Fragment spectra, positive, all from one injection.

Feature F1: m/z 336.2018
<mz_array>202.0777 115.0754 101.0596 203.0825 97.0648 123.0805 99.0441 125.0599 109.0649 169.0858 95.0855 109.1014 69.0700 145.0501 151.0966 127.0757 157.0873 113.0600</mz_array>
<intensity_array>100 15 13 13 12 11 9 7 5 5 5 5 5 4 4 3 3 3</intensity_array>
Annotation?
Tentative composition C15H30NO7+. This ion alone may not settle the call. It comes off at 14.1 min.

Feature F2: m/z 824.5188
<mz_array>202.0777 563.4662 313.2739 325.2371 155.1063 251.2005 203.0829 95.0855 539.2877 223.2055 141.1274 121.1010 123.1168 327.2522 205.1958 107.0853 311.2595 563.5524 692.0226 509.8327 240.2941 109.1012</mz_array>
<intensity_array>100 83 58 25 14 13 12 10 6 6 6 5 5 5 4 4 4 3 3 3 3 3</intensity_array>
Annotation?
Tentatively the lipid SQDG 32:2;O (C41H74O13S, [M+NH4]+). Confidence 0.52. It comes off at 14.2 min.
Annotated peaks: 563.4662 = C35H63O5+; 539.2877 = C25H47O10S+; 327.2522 = C19H35O4+; 325.2371 = C19H33O4+; 313.2739 = C19H37O3+; 251.2005 = C16H27O2+; 223.2055 = C15H27O+; 205.1958 = C15H25+; 155.1063 = C9H15O2+; 141.1274 = C9H17O+; 123.1168 = C9H15+; 95.0855 = C7H11+

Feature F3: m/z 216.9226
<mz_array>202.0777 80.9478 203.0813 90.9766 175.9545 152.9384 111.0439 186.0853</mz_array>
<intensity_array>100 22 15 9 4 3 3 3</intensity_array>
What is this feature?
Reads as salt cluster ion (C2O2ClF3Na3+). Confidence 0.94. It comes off at 14.2 min.

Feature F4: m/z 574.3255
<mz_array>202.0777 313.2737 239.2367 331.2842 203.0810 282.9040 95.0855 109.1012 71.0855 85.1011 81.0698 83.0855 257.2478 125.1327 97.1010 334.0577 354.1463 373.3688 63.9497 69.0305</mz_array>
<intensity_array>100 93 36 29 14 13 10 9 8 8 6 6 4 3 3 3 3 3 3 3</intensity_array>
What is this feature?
Tentatively the lipid SQMG 16:0 (C25H48O11S, [M+NH4]+). Confidence 0.54. It comes off at 14.2 min.
Annotated peaks: 331.2842 = C19H39O4+; 313.2737 = C19H37O3+; 257.2478 = C16H33O2+; 239.2367 = C16H31O+; 109.1012 = C8H13+; 95.0855 = C7H11+; 85.1011 = C6H13+; 83.0855 = C6H11+; 81.0698 = C6H9+; 71.0855 = C5H11+

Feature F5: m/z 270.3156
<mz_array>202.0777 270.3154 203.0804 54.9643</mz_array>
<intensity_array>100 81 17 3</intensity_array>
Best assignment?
Tentative composition C18H40N+. Much of the strong signal is not assigned to this ion. It comes off at 14.2 min.

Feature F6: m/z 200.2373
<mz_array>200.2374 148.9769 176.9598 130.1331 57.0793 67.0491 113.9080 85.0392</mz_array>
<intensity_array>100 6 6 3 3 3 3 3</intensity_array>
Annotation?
Tentative composition C13H30N+. It comes off at 14.2 min.

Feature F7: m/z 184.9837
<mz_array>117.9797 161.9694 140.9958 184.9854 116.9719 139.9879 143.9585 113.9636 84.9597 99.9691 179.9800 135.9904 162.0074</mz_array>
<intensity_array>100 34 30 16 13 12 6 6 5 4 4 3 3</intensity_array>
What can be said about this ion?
Likely inorganic or metal-containing ion. Confidence 0.80. It comes off at 14.2 min.

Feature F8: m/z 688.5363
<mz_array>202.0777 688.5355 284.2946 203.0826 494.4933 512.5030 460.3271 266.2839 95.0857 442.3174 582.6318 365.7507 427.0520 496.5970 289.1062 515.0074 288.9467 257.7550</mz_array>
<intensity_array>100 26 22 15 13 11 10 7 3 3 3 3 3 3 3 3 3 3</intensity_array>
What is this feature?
[M+H]+ of C38H73NO9; a weak lead is alpha-glucuronyl ceramide, CCCCCCCCCCCCCCCC(O)C(COC1OC(C(=O)O)C(O)C(O)C1O)NC(=O)CCCCCCCCCCCCC or something close to it. Confidence 0.50. It comes off at 14.2 min.
Annotated peaks: 688.5355 = precursor; 512.5030 = C32H66NO3+; 494.4933 = C32H64NO2+; 460.3271 = C24H46NO7+; 284.2946 = C18H38NO+; 266.2839 = C18H36N+
Candidates for C38H73NO9 [M+H]+, with the chance of each: alpha-glucuronyl ceramide, CCCCCCCCCCCCCCCC(O)C(COC1OC(C(=O)O)C(O)C(O)C1O)NC(=O)CCCCCCCCCCCCC: 0.31; CCCCCCCCCCCCCCCC(O)C(NC(=O)CCCCCCCCCCCCC)C(O)C1OC(C(=O)O)C(O)C(O)C1O: 0.05; something else: 0.64

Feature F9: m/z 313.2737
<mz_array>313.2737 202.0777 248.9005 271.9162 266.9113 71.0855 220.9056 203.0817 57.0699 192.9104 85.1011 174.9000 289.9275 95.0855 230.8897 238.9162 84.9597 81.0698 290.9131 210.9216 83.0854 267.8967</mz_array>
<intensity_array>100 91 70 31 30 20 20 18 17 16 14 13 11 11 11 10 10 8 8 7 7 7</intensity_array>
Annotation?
The ion is C19H37O3+. A better scan would help confirm this. Much of the strong signal is not assigned to this ion. It comes off at 14.2 min.

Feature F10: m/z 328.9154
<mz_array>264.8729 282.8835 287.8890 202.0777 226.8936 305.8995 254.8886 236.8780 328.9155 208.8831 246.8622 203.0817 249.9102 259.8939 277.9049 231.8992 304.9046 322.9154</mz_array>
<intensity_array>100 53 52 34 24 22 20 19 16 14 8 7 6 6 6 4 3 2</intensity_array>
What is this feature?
Likely inorganic or metal-containing ion. Confidence 0.80. It comes off at 14.2 min.

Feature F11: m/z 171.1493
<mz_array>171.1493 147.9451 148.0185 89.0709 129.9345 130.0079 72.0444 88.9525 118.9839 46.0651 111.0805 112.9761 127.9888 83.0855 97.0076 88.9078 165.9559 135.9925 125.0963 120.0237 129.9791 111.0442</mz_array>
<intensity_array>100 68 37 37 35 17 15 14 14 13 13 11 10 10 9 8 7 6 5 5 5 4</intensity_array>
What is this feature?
Tentative composition C9H19N2O+. It comes off at 14.2 min.

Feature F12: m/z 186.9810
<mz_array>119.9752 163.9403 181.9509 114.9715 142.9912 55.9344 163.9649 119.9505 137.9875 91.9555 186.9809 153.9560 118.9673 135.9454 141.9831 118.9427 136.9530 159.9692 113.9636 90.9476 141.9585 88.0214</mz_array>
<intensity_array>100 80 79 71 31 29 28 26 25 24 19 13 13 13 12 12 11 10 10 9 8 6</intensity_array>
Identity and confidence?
Likely inorganic or metal-containing ion. Confidence 0.80. It comes off at 14.2 min.

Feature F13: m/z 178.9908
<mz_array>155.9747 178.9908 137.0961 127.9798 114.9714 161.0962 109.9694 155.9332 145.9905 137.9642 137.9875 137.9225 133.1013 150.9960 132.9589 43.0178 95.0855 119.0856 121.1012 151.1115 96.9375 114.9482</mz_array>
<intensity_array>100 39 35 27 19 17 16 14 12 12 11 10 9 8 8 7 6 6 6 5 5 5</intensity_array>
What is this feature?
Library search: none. Formula: undetermined. It comes off at 14.3 min.

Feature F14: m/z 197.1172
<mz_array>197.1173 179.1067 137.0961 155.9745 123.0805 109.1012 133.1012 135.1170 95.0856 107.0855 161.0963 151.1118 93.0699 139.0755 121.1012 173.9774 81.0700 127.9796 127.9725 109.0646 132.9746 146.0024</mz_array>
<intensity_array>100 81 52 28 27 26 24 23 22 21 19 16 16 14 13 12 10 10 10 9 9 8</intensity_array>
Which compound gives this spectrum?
[M+H]+ of C11H16O3; a weak lead is Loliolide, CC1(C)CC(O)CC2(C)OC(=O)C=C12 or something close to it. Class: Benzofurans. Confidence 0.69. It comes off at 14.3 min.
Annotated peaks: 197.1173 = precursor; 179.1067 = C11H15O2+ (H2O lost); 161.0963 = C11H13O+ (2 H2O lost); 151.1118 = C10H15O+ (CH2O2 lost); 139.0755 = C8H11O2+ (C3H6O lost); 137.0961 = C9H13O+ (C2H4O2 lost); 135.1170 = C10H15+ (CH2O3 lost); 133.1012 = C10H13+ (CH2O2 + H2O lost); 109.1012 = C8H13+ (C3H4O3 lost); 109.0646 = C7H9O+ (C4H8O2 lost); 107.0855 = C8H11+ (C3H6O3 lost); 95.0856 = C7H11+; 93.0699 = C7H9+; 81.0700 = C6H9+
Candidates for C11H16O3 [M+H]+, with the chance of each: Loliolide, CC1(C)CC(O)CC2(C)OC(=O)C=C12: 0.34; something else: 0.66

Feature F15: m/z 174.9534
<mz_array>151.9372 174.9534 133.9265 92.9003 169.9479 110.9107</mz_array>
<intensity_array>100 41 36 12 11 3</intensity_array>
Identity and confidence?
Likely inorganic or metal-containing ion. Confidence 0.80. It comes off at 14.3 min.

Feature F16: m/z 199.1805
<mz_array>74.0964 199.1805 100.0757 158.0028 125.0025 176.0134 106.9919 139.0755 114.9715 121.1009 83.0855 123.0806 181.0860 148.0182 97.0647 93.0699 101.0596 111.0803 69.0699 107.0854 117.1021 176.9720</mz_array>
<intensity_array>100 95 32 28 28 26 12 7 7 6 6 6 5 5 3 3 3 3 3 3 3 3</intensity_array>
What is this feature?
[M+H]+ of C11H22N2O; a weak lead is 3-cyclohexyl-1,1-diethylurea, CCN(CC)C(=O)NC1CCCCC1 or something close to it. Confidence 0.50. It comes off at 14.4 min.
Annotated peaks: 199.1805 = precursor; 100.0757 = C5H10NO+ (C6H13N lost); 83.0855 = C6H11+; 74.0964 = C4H12N+
Candidates for C11H22N2O [M+H]+, with the chance of each: 3-cyclohexyl-1,1-diethylurea, CCN(CC)C(=O)NC1CCCCC1: 0.32; something else: 0.68

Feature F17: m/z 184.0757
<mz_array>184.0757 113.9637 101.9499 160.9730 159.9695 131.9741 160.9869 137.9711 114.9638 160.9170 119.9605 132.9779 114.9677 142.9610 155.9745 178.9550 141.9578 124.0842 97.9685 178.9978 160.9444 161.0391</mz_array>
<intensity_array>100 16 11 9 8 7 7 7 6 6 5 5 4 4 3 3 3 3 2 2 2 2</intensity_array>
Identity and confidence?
Likely inorganic or metal-containing ion. Confidence 0.80. It comes off at 14.5 min.

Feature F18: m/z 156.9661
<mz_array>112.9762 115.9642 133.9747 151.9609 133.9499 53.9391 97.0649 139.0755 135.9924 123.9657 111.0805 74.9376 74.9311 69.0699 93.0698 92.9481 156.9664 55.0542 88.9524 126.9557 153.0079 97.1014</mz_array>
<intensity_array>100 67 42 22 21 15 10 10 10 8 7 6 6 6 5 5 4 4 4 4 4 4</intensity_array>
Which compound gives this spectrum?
Likely inorganic or metal-containing ion. Confidence 0.80. It comes off at 14.7 min.

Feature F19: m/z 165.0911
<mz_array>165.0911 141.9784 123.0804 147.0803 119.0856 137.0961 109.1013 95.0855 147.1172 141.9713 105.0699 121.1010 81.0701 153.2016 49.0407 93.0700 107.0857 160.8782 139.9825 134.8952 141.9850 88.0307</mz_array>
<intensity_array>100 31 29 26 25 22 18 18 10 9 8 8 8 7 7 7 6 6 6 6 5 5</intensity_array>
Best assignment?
The ion is C10H13O2+. Confidence 1.00. It comes off at 14.7 min.
Annotated peaks: 165.0911 = precursor; 147.0803 = C10H11O+ (H2O lost); 137.0961 = C9H13O+ (CO lost); 119.0856 = C9H11+ (CH2O2 lost); 109.1013 = C8H13+ (C2O2 lost); 107.0857 = C8H11+ (C2H2O2 lost); 105.0699 = C8H9+ (C2H4O2 lost); 95.0855 = C7H11+ (C3H2O2 lost); 93.0700 = C7H9+ (C3H4O2 lost); 88.0307 = C7H4+•; 81.0701 = C6H9+ (C4H4O2 lost)

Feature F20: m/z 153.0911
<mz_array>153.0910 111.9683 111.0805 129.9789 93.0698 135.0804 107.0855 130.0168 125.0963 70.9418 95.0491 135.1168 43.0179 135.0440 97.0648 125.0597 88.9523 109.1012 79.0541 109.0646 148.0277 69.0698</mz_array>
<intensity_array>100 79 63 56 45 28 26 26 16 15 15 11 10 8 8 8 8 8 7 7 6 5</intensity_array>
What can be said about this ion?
The ion is C9H13O2+. Confidence 0.94. It comes off at 14.8 min.
Annotated peaks: 153.0910 = precursor; 135.0804 = C9H11O+ (H2O lost); 125.0963 = C8H13O+ (CO lost); 125.0597 = C7H9O2+ (C2H4 lost); 111.0805 = C7H11O+ (C2H2O lost); 109.1012 = C8H13+ (CO2 lost); 109.0646 = C7H9O+ (C2H4O lost); 107.0855 = C8H11+ (CH2O2 lost); 97.0648 = C6H9O+ (C3H4O lost); 95.0491 = C6H7O+ (C3H6O lost); 93.0698 = C7H9+ (C2H4O2 lost); 79.0541 = C6H7+ (C3H6O2 lost); 69.0698 = C5H9+ (C4H4O2 lost); 43.0179 = C2H3O+

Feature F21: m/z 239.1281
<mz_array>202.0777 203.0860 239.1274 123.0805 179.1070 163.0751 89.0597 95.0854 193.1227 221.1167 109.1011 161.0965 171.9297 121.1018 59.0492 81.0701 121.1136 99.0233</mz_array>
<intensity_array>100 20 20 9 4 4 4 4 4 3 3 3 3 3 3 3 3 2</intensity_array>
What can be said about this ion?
Tentative composition C13H19O4+. The call may need more than this one scan. Much of the strong signal is not assigned to this ion. It comes off at 14.8 min.

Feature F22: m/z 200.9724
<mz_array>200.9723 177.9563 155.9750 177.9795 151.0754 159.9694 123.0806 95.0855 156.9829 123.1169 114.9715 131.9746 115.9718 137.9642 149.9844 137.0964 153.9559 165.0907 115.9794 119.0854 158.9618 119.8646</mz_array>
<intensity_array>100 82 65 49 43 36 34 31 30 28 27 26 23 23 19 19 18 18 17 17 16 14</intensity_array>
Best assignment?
Likely inorganic or metal-containing ion. Confidence 0.80. It comes off at 15.0 min.

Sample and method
Listed for the study as a whole: Synechococcus, environmental samples
Instrument: Orbitrap Exploris 480
Study design: An interlaboratory ring trial of LC-MS/MS on dissolved organic matter (DOM) from seawater mixed with a Synechococcus algal extract at defined proportions. The design compares sample mixes of marine DOM and algal extract, with blanks and QC mixes, to test reproducibility across laboratories.
Preparation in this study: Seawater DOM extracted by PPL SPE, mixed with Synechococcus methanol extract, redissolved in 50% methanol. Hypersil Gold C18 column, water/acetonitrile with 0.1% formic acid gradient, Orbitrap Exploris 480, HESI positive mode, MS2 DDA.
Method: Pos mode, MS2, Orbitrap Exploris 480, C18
Material: DOM extract with high algal extract (45 ug)
Dataset: DOM Interlab Ring Trial LCMS - Lab 26
Keywords: LCMS, DOM, Algal, Interlab
